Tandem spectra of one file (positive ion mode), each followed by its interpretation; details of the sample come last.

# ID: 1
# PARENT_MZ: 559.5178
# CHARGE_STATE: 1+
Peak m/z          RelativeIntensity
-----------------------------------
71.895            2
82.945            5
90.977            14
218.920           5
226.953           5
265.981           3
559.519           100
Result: Reads as inorganic or metal-containing ion. Retention time: 20.4 min.

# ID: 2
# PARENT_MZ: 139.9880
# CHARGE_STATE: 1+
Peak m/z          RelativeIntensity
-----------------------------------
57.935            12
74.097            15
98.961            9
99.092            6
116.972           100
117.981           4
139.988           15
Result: Likely nickel adduct ion: NiC4H6N2+. Retention time: 20.2 min.

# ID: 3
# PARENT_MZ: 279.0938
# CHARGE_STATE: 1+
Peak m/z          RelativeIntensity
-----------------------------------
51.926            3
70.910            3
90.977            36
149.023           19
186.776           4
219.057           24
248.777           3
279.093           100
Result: Tentative composition C18H16OP+. A better scan would help confirm this. Retention time: 20.3 min.

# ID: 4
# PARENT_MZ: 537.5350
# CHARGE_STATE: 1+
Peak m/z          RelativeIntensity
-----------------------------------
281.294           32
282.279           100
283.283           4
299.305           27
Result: Tentatively N-[2-(hexadecanoylamino)ethyl]hexadecanamide, CCCCCCCCCCCCCCCC(=O)NCCNC(=O)CCCCCCCCCCCCCCC or a related isomer (C34H68N2O2, [M+H]+). Retention time: 20.2 min.
Structure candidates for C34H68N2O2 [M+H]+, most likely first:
- N-[2-(hexadecanoylamino)ethyl]hexadecanamide, CCCCCCCCCCCCCCCC(=O)NCCNC(=O)CCCCCCCCCCCCCCC: 0.68
- other: 0.32
Peak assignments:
- 299.305 = C18H39N2O+
- 282.279 = C18H36NO+

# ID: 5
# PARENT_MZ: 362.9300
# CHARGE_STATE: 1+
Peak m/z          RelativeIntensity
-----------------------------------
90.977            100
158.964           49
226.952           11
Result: Likely salt cluster ion: C2H9O10SNa6+. Retention time: 20.3 min.

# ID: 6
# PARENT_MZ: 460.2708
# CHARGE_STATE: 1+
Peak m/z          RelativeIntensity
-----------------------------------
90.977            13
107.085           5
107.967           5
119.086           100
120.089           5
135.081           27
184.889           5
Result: Low-mass fragments fit 135.081 C9H11O+, 119.086 C9H11+. Retention time: 20.1 min.

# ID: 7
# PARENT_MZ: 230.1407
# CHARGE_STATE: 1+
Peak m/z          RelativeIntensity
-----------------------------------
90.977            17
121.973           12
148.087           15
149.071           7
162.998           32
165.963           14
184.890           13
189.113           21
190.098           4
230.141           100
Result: Tentative composition C12H16N5+. This spectrum alone may not be enough to confirm it. Retention time: 20.2 min.

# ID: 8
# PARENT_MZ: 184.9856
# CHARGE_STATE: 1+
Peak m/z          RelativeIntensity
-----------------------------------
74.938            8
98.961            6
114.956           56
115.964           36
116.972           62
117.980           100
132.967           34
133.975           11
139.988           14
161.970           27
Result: Reads as inorganic or metal-containing ion. Retention time: 20.4 min.

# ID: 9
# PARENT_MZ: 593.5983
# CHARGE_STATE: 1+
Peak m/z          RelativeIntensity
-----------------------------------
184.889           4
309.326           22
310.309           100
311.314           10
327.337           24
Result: Tentative composition C38H77N2O2+. This spectrum alone may not be enough to confirm it. Retention time: 20.4 min.

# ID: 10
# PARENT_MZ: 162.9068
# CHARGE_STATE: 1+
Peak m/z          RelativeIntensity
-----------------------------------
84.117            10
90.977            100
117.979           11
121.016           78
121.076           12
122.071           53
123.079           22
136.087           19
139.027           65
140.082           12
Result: Unassigned. Retention time: 20.4 min.

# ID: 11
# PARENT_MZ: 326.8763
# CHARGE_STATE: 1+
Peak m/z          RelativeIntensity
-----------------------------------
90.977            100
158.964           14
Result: Likely salt cluster ion: C2H4O4Cl2F3Na3K+. Retention time: 20.5 min.

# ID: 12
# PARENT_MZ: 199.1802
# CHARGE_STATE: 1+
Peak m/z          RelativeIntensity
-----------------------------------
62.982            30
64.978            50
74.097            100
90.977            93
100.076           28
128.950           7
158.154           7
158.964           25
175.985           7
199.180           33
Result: Tentative composition C11H23N2O+. This spectrum alone may not be enough to confirm it. Some main peaks are unassigned, so the spectrum may be mixed. Retention time: 20.4 min.

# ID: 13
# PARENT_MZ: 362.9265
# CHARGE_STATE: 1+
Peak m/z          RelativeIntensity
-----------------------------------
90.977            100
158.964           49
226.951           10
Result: Likely salt cluster ion: C5H5O10Na6+. Retention time: 20.1 min.

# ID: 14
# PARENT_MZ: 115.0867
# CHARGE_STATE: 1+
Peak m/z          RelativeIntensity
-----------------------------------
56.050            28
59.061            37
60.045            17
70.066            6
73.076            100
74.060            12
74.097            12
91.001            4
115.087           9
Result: Ion C5H11N2O+, likely [M+H]+ of C5H10N2O; structure open. Retention time: 20.4 min.
Structure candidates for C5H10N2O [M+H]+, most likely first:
- N-(1-aminopropylidene)acetamide, CCC(N)=NC(C)=O: 0.12
- N-ethanimidoyl-N-methylacetamide, CC(=N)N(C)C(C)=O: 0.05
- other: 0.83
Peak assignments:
- 115.087 = C5H11N2O+ precursor
- 74.060 = C3H8NO+ loss of C2H3N
- 73.076 = C3H9N2+ loss of C2H2O
- 70.066 = C4H8N+ loss of CH3NO
- 60.045 = C2H6NO+ loss of C3H5N
- 59.061 = C2H7N2+ loss of C3H4O
- 56.050 = C3H6N+ loss of C2H5NO

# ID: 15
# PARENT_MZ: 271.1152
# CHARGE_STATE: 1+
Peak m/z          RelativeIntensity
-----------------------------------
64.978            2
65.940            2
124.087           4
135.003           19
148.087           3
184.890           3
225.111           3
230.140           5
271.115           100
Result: Low-mass fragments fit 148.087 C8H10N3+, 124.087 C6H10N3+. Retention time: 20.1 min.

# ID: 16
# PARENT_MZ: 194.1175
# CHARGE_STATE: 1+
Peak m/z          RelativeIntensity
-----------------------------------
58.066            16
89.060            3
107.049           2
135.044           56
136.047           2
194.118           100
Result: Tentatively (4-carboxyphenyl)methyl-trimethylazanium, C[N+](C)(C)Cc1ccc(C(=O)O)cc1 (C11H16NO2, [M]+). Retention time: 20.2 min.
Structure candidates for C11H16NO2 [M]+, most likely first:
- (4-carboxyphenyl)methyl-trimethylazanium, C[N+](C)(C)Cc1ccc(C(=O)O)cc1: 0.58
- (3-carboxyphenyl)methyl-trimethylazanium, C[N+](C)(C)Cc1cccc(C(=O)O)c1: 0.06
- other: 0.36
Peak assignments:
- 194.118 = C11H16NO2+ precursor
- 135.044 = C8H7O2+ loss of C3H9N
- 107.049 = C7H7O+ loss of C4H9NO
- 58.066 = C3H8N+ loss of C8H8O2

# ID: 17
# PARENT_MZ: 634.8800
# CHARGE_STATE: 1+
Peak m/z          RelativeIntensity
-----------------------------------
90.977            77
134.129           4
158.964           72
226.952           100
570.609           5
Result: Reads as inorganic or metal-containing ion. Retention time: 20.3 min.

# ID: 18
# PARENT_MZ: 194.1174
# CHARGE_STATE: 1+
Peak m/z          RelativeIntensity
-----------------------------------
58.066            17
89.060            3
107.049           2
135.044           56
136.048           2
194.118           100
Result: Tentatively (4-carboxyphenyl)methyl-trimethylazanium, C[N+](C)(C)Cc1ccc(C(=O)O)cc1 (C11H16NO2, [M]+). Retention time: 20.1 min.
Structure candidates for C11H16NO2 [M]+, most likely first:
- (4-carboxyphenyl)methyl-trimethylazanium, C[N+](C)(C)Cc1ccc(C(=O)O)cc1: 0.57
- (3-carboxyphenyl)methyl-trimethylazanium, C[N+](C)(C)Cc1cccc(C(=O)O)c1: 0.06
- other: 0.37
Peak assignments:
- 194.118 = C11H16NO2+ precursor
- 135.044 = C8H7O2+ loss of C3H9N
- 107.049 = C7H7O+ loss of C4H9NO
- 58.066 = C3H8N+ loss of C8H8O2

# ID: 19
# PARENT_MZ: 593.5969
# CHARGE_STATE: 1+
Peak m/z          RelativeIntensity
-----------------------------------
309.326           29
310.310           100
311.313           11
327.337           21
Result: Likely CCCCCCCCCCCCCCCCCC(=O)NCCNC(=O)CCCCCCCCCCCCCCCCC or a close isomer (C38H76N2O2, [M+H]+). Retention time: 20.2 min.
Structure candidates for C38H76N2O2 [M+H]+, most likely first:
- CCCCCCCCCCCCCCCCCC(=O)NCCNC(=O)CCCCCCCCCCCCCCCCC: 0.75
- other: 0.25
Peak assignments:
- 327.337 = C20H43N2O+
- 310.310 = C20H40NO+
- 309.326 = C20H41N2+

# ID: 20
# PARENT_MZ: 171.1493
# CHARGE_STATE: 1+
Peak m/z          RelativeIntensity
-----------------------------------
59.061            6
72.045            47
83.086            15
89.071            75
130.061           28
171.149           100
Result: Tentatively 3-Cyclohexyl-1,1-dimethylurea, CN(C)C(=O)NC1CCCCC1 (C9H18N2O, [M+H]+). Retention time: 20.1 min.
Structure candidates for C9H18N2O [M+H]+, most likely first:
- 3-Cyclohexyl-1,1-dimethylurea, CN(C)C(=O)NC1CCCCC1: 0.52
- other: 0.48
Peak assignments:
- 171.149 = C9H19N2O+ precursor
- 89.071 = C3H9N2O+ loss of C6H10
- 83.086 = C6H11+ loss of C3H8N2O
- 72.045 = C3H6NO+ loss of C6H13N
- 59.061 = C2H7N2+ loss of C7H12O

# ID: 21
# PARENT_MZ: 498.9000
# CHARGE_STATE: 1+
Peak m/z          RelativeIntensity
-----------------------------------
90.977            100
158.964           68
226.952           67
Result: Likely salt cluster ion: C7H3O10F6Na6+. Retention time: 20.3 min.

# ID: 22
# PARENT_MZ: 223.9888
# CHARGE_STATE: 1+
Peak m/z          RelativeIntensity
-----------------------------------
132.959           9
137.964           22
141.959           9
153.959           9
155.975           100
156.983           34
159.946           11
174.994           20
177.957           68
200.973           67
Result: Reads as inorganic or metal-containing ion. Retention time: 20.1 min.

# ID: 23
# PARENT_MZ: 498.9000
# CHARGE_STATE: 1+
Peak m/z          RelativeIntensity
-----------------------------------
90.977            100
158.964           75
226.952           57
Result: Likely salt cluster ion: C7H3O10F6Na6+. Retention time: 20.1 min.

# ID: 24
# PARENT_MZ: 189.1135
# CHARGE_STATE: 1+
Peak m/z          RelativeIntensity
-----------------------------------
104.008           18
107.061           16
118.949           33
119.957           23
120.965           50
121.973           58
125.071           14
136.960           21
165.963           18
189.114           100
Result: Tentative composition C10H13N4+. This ion alone may not settle the call. Some main peaks are unassigned, so the spectrum may be mixed. Retention time: 20.5 min.

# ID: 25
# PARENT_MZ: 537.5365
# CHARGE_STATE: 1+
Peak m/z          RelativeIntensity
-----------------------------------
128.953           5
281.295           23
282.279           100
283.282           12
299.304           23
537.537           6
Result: Tentatively N-[2-(hexadecanoylamino)ethyl]hexadecanamide, CCCCCCCCCCCCCCCC(=O)NCCNC(=O)CCCCCCCCCCCCCCC or a related isomer (C34H68N2O2, [M+H]+). Retention time: 20.1 min.
Structure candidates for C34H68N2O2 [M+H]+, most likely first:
- N-[2-(hexadecanoylamino)ethyl]hexadecanamide, CCCCCCCCCCCCCCCC(=O)NCCNC(=O)CCCCCCCCCCCCCCC: 0.68
- other: 0.32
Peak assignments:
- 537.537 = C34H69N2O2+ precursor
- 282.279 = C18H36NO+
- 281.295 = C18H37N2+

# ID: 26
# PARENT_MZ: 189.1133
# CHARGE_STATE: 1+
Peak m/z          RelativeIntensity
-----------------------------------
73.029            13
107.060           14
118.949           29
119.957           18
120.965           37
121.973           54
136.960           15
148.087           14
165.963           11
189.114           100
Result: Tentative composition C10H13N4+. This ion alone may not settle the call. Some main peaks are unassigned, so the spectrum may be mixed. Retention time: 20.0 min.

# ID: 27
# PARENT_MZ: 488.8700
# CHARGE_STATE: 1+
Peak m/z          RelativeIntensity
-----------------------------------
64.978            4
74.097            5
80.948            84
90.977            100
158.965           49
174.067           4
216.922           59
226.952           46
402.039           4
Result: Reads as inorganic or metal-containing ion. Retention time: 20.3 min.

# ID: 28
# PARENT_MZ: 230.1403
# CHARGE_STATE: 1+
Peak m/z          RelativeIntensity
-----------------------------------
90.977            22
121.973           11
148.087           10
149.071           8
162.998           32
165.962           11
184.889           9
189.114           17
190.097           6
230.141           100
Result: Tentative composition C12H16N5+. This spectrum alone may not be enough to confirm it. Retention time: 20.4 min.

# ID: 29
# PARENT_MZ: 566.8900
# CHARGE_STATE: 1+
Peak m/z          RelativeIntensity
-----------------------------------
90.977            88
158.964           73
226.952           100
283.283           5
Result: Reads as inorganic or metal-containing ion. Retention time: 20.3 min.

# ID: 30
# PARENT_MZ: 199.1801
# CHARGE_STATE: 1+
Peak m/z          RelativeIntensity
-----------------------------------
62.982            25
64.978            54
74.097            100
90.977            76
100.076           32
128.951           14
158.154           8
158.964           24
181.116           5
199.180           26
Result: Tentative composition C11H23N2O+. This spectrum alone may not be enough to confirm it. Some main peaks are unassigned, so the spectrum may be mixed. Retention time: 20.2 min.

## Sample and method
MS platform: Q-Exactive plus
Run type: standard
Material: NIH standard mixture
Dose: concentration level 1
Method: MS1 resolution 17K, TOP4
Data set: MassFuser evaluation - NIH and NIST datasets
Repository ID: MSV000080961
